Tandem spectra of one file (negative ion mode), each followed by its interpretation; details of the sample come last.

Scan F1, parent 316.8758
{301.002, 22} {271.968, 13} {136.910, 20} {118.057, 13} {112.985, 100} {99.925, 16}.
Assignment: Reads as inorganic or metal-containing ion. Confidence 0.80. The spectrum may be mixed. Observed at 60 s. Energy setting: 40.

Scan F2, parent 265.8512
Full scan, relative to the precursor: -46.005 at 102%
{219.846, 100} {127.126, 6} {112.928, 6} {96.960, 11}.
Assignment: Reads as inorganic or metal-containing ion. Confidence 0.65. Observed at 60 s. Energy setting: 40.

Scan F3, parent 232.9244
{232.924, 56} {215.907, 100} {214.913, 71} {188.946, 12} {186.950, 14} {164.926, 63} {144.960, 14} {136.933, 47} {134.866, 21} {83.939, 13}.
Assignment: Reads as inorganic or metal-containing ion. Confidence 0.65. The spectrum may be mixed. Observed at 60 s. Energy setting: 40.

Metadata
Sample origin: Triticum aestivum
Mass spectrometer: Thermo Q Exactive HF-X Orbitrap
Preparation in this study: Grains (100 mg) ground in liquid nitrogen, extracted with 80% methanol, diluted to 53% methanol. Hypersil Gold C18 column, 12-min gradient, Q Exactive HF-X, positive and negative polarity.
Study design: Two high-quality wheat cultivars with different processing quality were compared by untargeted metabolomics of mature grains. The design compares cultivar ZM7698 with ZM22 (the control), with six replicates each, in positive and negative ionisation modes.
Sample: method: negative polarity, C18; strain: Zhengmai 7698; material: grain; extract: 80% methanol
Title: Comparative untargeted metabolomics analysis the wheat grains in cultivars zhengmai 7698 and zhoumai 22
